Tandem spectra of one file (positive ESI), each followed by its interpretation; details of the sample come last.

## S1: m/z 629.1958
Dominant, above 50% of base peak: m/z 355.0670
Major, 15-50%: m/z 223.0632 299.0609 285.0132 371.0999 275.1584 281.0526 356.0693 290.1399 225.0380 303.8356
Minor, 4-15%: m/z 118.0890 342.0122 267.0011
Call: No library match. Formula: undetermined. tR 573 s.

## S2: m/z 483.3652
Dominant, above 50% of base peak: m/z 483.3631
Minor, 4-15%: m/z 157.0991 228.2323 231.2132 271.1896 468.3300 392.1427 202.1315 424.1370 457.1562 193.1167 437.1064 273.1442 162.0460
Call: Tentative composition C26H52NaO6+. This ion alone may not settle the call. tR 579 s.

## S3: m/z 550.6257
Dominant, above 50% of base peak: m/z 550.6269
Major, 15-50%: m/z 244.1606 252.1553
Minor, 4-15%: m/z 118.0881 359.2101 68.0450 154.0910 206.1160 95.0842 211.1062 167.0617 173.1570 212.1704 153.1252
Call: Tentative composition C38H80N+. This scan alone may not settle the call. Some main peaks are unassigned, so the spectrum may be mixed. tR 584 s.

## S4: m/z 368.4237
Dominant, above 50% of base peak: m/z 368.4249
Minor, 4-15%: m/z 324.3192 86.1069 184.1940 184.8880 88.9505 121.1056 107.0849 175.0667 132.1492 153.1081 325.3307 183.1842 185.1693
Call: Tentative composition C25H54N+. This scan alone may not settle the call. tR 585 s.

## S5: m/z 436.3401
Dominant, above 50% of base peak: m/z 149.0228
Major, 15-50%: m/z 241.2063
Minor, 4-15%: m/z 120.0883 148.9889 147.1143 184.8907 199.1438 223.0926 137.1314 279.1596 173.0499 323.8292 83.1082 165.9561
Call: Tentative composition C26H46NO4+. Some main peaks are unassigned, so the spectrum may be mixed. tR 588 s.

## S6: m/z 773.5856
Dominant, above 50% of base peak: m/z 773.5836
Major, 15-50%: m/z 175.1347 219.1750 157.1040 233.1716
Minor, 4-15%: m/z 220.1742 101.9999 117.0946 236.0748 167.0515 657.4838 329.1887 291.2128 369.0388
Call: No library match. Formula: undetermined. tR 599 s.

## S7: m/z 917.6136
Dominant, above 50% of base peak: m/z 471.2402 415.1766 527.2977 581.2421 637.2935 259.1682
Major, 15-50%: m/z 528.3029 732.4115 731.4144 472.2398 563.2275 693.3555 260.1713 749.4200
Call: [M+H]+ of C56H84O10; best candidate, uncertain: CC(C)(C)c1cc(CCC(=O)OCC(CO)(COC(=O)CCc2cc(C(C)(C)C)c(O)c(C(C)(C)C)c2)COC(=O)CCc2cc(C(C)(C)C)c(O)c(C(C)(C)C)c2)cc(C(C)(C)C)c1O. This scan alone may not settle the call. Confidence 0.68. tR 609 s.
Fragment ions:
  259.1682 C17H23O2+
  415.1766 C23H27O7+
  471.2402 C27H35O7+
  527.2977 C31H43O7+
  563.2275 C32H35O9+
  637.2935 C36H45O10+
  693.3555 C40H53O10+
  731.4144 C44H59O9+ (C12H26O lost)
  749.4200 C44H61O10+ (C12H24 lost)
Possible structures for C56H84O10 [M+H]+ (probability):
  CC(C)(C)c1cc(CCC(=O)OCC(CO)(COC(=O)CCc2cc(C(C)(C)C)c(O)c(C(C)(C)C)c2)COC(=O)CCc2cc(C(C)(C)C)c(O)c(C(C)(C)C)c2)cc(C(C)(C)C)c1O: 0.68
  other: 0.32

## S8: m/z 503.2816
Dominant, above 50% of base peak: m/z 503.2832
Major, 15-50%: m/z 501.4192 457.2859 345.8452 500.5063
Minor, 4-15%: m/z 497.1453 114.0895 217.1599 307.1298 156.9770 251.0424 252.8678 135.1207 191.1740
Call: Tentative composition C21H39N6O8+. This spectrum alone may not be enough to confirm it. tR 612 s.

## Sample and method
Study organism: Homo sapiens
MS platform: maXis
Preparation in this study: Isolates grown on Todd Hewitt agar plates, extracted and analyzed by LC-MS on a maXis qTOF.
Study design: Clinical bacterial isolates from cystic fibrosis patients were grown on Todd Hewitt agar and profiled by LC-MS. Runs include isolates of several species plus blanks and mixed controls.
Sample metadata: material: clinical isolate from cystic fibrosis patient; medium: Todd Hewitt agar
Title: CF Strains Todd Hewitt Agar
